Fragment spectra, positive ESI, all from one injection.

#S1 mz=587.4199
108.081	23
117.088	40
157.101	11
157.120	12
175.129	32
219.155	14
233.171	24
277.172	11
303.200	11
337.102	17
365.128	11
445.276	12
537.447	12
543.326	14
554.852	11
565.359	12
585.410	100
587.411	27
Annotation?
Small ions: 108.081 C7H10N+. Eluted at 560 s.

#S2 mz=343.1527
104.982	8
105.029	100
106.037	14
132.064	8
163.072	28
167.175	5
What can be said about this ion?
Composition C20H23O5+; not identified further. This scan alone may not settle the call. Some main peaks are unassigned, so the spectrum may be mixed. Eluted at 567 s.

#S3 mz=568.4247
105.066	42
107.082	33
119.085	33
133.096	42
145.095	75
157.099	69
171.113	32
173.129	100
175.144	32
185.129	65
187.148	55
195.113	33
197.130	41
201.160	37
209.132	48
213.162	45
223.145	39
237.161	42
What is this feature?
Small ions: 145.095 C6H13N2O2+, 119.085 C9H11+. Eluted at 582 s.

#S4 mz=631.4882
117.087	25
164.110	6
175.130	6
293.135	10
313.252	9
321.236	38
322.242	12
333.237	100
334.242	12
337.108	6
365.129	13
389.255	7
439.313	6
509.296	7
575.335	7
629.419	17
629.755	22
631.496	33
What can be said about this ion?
Ion formula probably C37H68NaO6+. (p = 0.54). Eluted at 593 s.

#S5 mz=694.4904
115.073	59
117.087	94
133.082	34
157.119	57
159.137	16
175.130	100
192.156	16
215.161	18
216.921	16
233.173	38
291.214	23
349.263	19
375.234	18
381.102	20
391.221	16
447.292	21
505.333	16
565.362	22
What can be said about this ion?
Small ions: 159.137 C9H19O2+. Eluted at 607 s.

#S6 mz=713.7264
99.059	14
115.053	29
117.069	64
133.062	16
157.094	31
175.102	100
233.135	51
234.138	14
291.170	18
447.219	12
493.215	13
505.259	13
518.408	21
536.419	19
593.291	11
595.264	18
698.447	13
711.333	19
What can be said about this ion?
Small ions: 117.069 C9H9+, 115.053 C9H7+. Eluted at 629 s.

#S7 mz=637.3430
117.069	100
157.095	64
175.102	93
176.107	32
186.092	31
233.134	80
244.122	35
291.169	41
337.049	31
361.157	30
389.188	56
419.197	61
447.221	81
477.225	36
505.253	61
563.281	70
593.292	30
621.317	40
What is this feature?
Small ions: 117.069 C9H9+. Eluted at 630 s.

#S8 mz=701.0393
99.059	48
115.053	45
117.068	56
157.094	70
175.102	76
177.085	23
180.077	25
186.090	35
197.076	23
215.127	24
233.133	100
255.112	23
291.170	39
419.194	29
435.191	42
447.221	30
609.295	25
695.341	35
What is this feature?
Small ions: 117.068 C9H9+, 115.053 C9H7+. Eluted at 630 s.

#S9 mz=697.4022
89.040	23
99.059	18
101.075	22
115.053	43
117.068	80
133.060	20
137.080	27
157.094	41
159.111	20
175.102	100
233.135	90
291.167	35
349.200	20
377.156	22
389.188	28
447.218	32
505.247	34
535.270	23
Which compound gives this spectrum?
Small ions: 117.068 C9H9+, 115.053 C9H7+. Eluted at 630 s.

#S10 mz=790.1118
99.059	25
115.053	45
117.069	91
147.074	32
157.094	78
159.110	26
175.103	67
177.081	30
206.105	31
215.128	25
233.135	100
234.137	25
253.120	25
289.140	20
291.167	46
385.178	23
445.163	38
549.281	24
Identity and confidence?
Small ions: 147.074 C5H11N2O3+, 117.069 C9H9+, 115.053 C9H7+. Eluted at 631 s.

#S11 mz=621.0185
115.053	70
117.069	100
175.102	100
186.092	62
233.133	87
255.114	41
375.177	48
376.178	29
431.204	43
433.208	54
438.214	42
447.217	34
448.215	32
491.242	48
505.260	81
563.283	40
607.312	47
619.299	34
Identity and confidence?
Small ions: 117.069 C9H9+, 115.053 C9H7+. Eluted at 632 s.

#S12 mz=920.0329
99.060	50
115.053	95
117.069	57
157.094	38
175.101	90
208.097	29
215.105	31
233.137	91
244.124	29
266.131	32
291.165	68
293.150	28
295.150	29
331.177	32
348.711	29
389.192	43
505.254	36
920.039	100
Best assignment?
Small ions: 117.069 C9H9+, 115.053 C9H7+. Eluted at 633 s.

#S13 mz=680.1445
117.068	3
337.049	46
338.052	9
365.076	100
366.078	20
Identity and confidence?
Ranked ion formulas (unconfirmed): C29H30NO18+ (score 0.20, explains 93%). Eluted at 636 s.

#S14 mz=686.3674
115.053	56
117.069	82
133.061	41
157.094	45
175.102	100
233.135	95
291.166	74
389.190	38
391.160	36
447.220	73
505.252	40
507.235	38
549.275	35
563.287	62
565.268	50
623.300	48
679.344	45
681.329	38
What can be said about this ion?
Small ions: 117.069 C9H9+, 115.053 C9H7+. Eluted at 637 s.

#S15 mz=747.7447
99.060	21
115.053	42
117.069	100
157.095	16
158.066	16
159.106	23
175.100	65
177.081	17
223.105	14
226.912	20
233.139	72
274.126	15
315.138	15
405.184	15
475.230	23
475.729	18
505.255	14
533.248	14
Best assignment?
Small ions: 117.069 C9H9+, 115.053 C9H7+. Eluted at 639 s.

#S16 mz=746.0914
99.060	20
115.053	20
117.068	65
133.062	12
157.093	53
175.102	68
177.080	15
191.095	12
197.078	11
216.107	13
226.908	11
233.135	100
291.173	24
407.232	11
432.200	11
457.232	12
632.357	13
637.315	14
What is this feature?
Small ions: 117.068 C9H9+, 115.053 C9H7+. Eluted at 642 s.

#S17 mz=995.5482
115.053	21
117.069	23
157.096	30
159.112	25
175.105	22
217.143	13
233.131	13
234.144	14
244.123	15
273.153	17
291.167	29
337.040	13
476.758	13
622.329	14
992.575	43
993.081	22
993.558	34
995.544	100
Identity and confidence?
Small ions: 117.069 C9H9+, 115.053 C9H7+. Eluted at 643 s.

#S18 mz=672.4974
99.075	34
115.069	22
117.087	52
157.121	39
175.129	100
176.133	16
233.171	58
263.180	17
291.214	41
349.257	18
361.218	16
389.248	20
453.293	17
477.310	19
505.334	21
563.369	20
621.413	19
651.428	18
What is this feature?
Small ions: 157.121 C9H17O2+. Eluted at 666 s.

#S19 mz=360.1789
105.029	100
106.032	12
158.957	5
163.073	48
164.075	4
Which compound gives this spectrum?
Ion formula probably C20H26NO5+. Some main peaks are unassigned, so the spectrum may be mixed. Eluted at 678 s.

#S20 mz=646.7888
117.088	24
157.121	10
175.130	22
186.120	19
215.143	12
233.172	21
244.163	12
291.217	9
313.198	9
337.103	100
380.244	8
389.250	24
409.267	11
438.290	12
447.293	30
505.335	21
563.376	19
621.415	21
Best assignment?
Small ions: 157.121 C9H17O2+. Eluted at 686 s.

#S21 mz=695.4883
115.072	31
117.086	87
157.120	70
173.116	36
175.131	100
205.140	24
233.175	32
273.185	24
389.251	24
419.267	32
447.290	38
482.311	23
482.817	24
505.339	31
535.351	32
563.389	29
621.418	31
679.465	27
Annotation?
Small ions: 173.116 C9H17O3+. Eluted at 689 s.

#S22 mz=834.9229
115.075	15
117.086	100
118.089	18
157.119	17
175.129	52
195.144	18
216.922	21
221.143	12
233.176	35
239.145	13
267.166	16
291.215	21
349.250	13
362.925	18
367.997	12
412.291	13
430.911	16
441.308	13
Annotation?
Small ions: 115.075 C6H11O2+. Eluted at 705 s.

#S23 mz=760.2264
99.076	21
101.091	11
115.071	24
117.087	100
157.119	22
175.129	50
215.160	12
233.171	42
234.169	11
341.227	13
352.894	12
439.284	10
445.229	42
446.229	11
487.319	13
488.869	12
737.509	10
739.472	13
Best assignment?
Ion formula probably C32H42NO20+. This scan alone may not settle the call. Some main peaks are unassigned, so the spectrum may be mixed. Eluted at 738 s.

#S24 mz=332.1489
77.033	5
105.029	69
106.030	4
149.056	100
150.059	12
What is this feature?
Ion formula probably C18H22NO5+. The call may need more than this one scan. Some main peaks are unassigned, so the spectrum may be mixed. Eluted at 742 s.

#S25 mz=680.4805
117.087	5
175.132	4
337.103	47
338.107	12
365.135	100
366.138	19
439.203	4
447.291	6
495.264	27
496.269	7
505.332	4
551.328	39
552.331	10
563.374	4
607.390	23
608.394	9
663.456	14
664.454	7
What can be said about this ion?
Ion formula probably C42H67NO4P+. This ion alone may not settle the call. Eluted at 755 s.

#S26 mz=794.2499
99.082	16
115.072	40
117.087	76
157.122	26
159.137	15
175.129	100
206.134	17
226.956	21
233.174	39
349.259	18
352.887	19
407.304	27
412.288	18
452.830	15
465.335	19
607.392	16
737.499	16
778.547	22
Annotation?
Small ions: 159.137 C9H19O2+, 157.122 C9H17O2+. Eluted at 769 s.

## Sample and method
Species: Mus musculus
Acquired on: maXis
Sample metadata: material: feces; strain: C57BL/6NHsd
Dataset: Letrozole Treated Mice Fecal Metabolome
